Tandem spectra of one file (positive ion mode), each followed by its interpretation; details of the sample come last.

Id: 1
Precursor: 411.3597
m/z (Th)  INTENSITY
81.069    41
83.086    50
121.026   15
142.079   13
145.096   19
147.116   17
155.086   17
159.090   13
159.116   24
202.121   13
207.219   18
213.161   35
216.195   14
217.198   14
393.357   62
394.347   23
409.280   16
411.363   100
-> By mass alone: 155.086 C12H11+, 145.096 C6H13N2O2+, 83.086 C6H11+. It comes off at 11.1 min.

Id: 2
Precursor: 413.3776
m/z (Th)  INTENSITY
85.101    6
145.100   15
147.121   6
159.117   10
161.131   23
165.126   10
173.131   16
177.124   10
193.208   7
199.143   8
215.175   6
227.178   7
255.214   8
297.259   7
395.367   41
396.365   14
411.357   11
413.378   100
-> Composition C29H49O+; not identified further. It comes off at 11.3 min.

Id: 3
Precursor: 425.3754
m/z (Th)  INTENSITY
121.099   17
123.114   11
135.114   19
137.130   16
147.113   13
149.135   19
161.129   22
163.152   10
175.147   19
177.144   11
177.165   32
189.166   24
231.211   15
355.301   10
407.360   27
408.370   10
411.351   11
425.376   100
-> Tentative composition C30H49O+. It comes off at 11.3 min.

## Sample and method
Sample origin: Citrus sinensis
MS platform: maXis 4G
Preparation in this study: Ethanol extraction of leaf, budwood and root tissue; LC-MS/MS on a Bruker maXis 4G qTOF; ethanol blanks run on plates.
Extract: ethanol
Strain: Hamlin scion
Material: Roots
Dataset: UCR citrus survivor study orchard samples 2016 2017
